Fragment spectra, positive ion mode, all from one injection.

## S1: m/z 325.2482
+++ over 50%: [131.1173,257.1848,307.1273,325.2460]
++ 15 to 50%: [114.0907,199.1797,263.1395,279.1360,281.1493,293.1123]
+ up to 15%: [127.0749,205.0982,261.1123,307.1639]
Neutral losses: C5H8 to 257.1848. C18H33N2O3+; most likely C18H32N2O3 as [M+H]+. No structure assigned. This scan alone may not settle the call. It comes off at 219 s.

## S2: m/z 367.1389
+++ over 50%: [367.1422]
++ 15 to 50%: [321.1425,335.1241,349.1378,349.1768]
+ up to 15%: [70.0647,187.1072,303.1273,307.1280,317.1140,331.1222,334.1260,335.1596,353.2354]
Fragments with one fitting formula: 70.0647 C4H8N+. Commonly read as 70.0647 (proline immonium), though other structures fit. No formula scored well. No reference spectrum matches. It comes off at 215 s.

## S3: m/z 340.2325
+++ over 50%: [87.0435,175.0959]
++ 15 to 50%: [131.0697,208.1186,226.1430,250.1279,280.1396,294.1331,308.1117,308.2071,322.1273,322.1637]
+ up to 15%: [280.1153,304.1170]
Tentative composition C15H34NO7+. This scan alone may not settle the call. It comes off at 216 s.

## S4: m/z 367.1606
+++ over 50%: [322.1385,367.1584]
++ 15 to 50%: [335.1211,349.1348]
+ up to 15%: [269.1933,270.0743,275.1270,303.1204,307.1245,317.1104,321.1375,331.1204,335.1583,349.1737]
Neutral losses: CH3NO to 322.1385. Tentative composition C16H23N4O6+. This scan alone may not settle the call. It comes off at 225 s.

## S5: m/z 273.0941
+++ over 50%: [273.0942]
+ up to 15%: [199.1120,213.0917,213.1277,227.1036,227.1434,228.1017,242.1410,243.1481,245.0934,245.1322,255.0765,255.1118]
Tentative composition C10H18NaO7+. This ion alone may not settle the call. It comes off at 217 s.

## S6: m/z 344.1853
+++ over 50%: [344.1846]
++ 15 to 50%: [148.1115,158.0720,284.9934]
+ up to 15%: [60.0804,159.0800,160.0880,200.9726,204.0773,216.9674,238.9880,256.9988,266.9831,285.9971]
Fragments with one fitting formula: 148.1115 C10H14N+, 60.0804 C3H10N+. No formula scored well. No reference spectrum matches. It comes off at 218 s.

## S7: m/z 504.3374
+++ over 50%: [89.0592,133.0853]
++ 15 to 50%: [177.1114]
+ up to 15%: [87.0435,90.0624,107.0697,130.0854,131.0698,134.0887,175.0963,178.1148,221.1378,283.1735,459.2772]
Peaks explained: 177.1114 C8H17O4+, 133.0853 C6H13O3+, 89.0592 C4H9O2+. [M+NH4]+ of C22H46O11; best candidate, uncertain: CCOCCOCCOCCOCCOCCOCCOCCOCCOCCOCCO. It comes off at 220 s.
Structure candidates for C22H46O11 [M+NH4]+, most likely first: CCOCCOCCOCCOCCOCCOCCOCCOCCOCCOCCO, p=63%; OCCOCCOCCOCCOCCCCOCCOCCOCCOCCOCCO, p=3%; other, p=34%

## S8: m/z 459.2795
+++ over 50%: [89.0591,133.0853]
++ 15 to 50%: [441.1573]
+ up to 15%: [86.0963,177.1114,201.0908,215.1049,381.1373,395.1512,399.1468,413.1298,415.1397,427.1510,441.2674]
Neutral losses: H2O to 441.2674. Main product ions: 441.2674 C20H41O10+, 215.1049 C14H15O2+, 201.0908 C13H13O2+, 177.1114 C8H17O4+, 133.0853 C6H13O3+, 89.0591 C4H9O2+. [M+H]+ of C20H42O11, probably decaethylene glycol, OCCOCCOCCOCCOCCOCCOCCOCCOCCOCCO. Class: Organooxygen compounds. It comes off at 222 s.
Structure candidates for C20H42O11 [M+H]+, most likely first: decaethylene glycol, OCCOCCOCCOCCOCCOCCOCCOCCOCCOCCO, p=82%; other, p=18%

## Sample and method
Source given for the study: environmental samples
MS platform: LTQ Orbitrap Elite
Material: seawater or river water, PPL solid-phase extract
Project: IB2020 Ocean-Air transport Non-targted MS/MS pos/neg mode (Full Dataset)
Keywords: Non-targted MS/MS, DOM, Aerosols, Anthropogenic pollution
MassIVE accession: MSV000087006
